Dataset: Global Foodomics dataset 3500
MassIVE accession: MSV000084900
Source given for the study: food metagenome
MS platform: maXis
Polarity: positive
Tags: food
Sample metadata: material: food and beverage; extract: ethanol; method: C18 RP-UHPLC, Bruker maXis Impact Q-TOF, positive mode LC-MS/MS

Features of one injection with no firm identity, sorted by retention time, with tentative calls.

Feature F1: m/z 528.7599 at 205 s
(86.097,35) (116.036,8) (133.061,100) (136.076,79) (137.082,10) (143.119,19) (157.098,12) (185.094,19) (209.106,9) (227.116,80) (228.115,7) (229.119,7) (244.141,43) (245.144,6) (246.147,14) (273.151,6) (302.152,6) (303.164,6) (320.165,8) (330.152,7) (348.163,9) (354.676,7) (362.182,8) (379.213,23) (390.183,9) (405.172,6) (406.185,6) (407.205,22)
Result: By mass alone: 143.119 C7H15N2O+, 86.097 C5H12N+.

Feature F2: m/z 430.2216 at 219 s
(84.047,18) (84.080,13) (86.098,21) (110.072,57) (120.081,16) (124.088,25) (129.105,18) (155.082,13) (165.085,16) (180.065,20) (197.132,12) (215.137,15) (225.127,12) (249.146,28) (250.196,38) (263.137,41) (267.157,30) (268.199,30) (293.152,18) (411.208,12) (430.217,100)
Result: By mass alone: 120.081 C8H10N+, 84.080 C5H10N+.

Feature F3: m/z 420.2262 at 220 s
(97.101,7)[C7H13+] (116.072,100)[C5H10NO2+] (117.074,12) (125.097,6)[C8H13O+] (129.102,5) (212.168,6) (240.162,41)[C13H22NO3+] (241.165,11) (258.172,90)[C13H24NO4+] (259.176,9)
Result: Likely formula C19H33NO9 ([M+H]+, ion C19H34NO9+). Class: Fatty Acyls.

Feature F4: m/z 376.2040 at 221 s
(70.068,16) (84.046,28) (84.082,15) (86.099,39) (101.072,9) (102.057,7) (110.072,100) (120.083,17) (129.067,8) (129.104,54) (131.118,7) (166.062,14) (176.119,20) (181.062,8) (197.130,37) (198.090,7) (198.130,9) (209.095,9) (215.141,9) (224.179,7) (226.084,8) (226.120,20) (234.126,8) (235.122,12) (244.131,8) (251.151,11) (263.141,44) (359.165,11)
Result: By mass alone: 101.072 C4H9N2O+, 84.046 C4H6NO+.

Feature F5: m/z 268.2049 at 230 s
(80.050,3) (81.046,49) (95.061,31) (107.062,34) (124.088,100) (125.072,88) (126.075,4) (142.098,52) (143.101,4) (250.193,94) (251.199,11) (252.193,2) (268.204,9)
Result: By mass alone: 125.072 C6H9N2O+. Tentative formulas, best first: C12H31NO3P+ (67% of fragment height).

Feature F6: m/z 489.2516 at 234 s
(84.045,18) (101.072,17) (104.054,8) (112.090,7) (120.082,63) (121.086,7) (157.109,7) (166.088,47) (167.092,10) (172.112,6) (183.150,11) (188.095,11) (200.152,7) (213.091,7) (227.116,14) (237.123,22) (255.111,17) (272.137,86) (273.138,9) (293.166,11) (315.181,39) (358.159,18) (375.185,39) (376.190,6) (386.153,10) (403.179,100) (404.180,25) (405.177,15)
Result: By mass alone: 172.112 C12H14N+, 166.088 C9H12NO2+, 157.109 C6H13N4O+, 120.082 C8H10N+, 101.072 C4H9N2O+, 84.045 C4H6NO+.

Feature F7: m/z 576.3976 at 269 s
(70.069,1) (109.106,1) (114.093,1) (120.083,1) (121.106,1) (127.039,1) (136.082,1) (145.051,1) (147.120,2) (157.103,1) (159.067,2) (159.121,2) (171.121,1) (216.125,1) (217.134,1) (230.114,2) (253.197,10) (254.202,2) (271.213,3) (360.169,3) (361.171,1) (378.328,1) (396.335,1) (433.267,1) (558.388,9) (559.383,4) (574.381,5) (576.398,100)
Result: Neutral losses: H2O to 558.388. By mass alone: 114.093 C6H12NO+.

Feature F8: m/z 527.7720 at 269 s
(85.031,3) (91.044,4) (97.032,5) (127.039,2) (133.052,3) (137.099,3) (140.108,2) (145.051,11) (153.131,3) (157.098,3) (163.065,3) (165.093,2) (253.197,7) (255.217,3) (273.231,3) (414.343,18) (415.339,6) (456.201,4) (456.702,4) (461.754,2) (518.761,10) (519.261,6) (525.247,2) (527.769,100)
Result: By mass alone: 165.093 C10H13O2+, 140.108 C8H14NO+.

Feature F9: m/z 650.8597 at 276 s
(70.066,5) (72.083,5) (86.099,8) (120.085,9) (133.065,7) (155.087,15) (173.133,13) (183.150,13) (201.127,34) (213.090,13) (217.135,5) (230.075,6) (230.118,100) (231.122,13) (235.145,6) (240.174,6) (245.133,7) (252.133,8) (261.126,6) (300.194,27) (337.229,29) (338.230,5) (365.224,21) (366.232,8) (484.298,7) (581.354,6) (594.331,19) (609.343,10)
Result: By mass alone: 173.133 C13H17+, 155.087 C12H11+, 70.066 C4H8N+.

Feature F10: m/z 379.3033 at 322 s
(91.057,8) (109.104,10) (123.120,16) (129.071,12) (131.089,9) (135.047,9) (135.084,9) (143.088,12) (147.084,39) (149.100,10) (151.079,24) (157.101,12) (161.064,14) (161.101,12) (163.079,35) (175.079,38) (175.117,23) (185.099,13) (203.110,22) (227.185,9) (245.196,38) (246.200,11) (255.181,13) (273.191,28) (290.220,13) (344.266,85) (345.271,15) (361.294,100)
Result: Neutral losses: H2O to 361.294, H2O + NH3 to 344.266. By mass alone: 157.101 C12H13+, 129.071 C10H9+.

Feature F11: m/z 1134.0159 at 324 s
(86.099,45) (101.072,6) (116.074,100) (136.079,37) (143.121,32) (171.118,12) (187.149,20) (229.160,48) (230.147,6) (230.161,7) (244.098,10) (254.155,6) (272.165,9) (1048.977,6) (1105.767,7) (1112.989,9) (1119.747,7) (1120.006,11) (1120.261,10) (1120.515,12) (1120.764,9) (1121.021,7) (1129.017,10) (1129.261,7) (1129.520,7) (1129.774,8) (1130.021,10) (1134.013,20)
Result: By mass alone: 171.118 C13H15+, 101.072 C4H9N2O+.

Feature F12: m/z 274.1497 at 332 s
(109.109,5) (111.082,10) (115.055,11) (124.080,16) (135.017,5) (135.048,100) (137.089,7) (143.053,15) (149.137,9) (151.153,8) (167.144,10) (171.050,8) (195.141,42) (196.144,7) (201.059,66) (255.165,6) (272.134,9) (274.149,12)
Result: By mass alone: 167.144 C11H19O+.

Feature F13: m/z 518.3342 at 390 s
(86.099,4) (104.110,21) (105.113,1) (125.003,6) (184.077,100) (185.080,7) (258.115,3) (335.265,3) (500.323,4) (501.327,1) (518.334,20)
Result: Unassigned.

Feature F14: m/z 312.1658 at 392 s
(69.073,1) (103.057,9) (112.078,9) (115.056,2) (131.052,27) (132.056,2) (135.047,3) (138.095,6) (141.073,78) (142.077,9) (149.061,1) (159.047,3) (161.063,7)[C7H13O2S+] (164.110,3) (169.068,100)[C9H13OS+] (170.072,12) (185.063,2) (187.078,2) (197.064,28)[C10H13O2S+] (198.067,3) (199.079,23)[C10H15O2S+] (200.084,3) (209.062,1) (227.075,51)[C11H15O3S+] (228.079,6) (268.269,2) (312.165,4)[C16H26NO3S+ precursor]
Result: Best ion formula, uncertain: C16H26NO3S+.

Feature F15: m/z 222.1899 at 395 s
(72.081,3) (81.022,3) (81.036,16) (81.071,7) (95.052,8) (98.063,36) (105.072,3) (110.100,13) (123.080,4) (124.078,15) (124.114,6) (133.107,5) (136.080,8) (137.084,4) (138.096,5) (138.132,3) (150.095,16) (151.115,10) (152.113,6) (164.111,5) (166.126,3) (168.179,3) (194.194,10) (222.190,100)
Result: Unknown.

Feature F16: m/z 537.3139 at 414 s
(100.079,3) (104.111,2) (146.987,2) (184.078,4)[C12H10NO+] (337.279,3)[C24H35N+•] (483.259,11) (502.335,1) (537.314,100)[C26H46N2NaO8+ precursor]
Result: Tentatively Serratamolide-A, CCCCCCCC1CC(=O)NC(CO)C(=O)OC(CCCCCCC)CC(=O)NC(CO)C(=O)O1 (C26H46N2O8, [M+Na]+). A better scan would help confirm this.
Ranked candidates for C26H46N2O8 [M+Na]+: Serratamolide-A, CCCCCCCC1CC(=O)NC(CO)C(=O)OC(CCCCCCC)CC(=O)NC(CO)C(=O)O1, p=0.67 | none of these, p=0.33

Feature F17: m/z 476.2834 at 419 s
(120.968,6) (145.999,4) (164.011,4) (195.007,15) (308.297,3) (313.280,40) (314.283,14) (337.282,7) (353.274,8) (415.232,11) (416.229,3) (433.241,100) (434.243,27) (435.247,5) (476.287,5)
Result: Tentative formulas, best first: C27H42NO4S+ (81% of fragment height).

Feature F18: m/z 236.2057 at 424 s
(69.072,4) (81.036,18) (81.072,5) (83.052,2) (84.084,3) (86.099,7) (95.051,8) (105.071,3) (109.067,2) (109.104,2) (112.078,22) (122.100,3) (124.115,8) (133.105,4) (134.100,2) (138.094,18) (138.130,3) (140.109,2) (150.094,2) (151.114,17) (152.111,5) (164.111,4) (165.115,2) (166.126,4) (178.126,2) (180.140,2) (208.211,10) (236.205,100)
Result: Neutral losses: CO to 208.211.

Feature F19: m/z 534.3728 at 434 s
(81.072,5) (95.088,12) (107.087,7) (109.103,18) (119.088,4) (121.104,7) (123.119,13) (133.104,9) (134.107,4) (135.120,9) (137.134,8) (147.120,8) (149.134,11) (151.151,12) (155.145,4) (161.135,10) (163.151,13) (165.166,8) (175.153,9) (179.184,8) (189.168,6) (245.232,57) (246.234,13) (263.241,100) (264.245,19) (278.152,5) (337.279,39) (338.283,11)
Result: By mass alone: 149.134 C11H17+, 107.087 C8H11+.
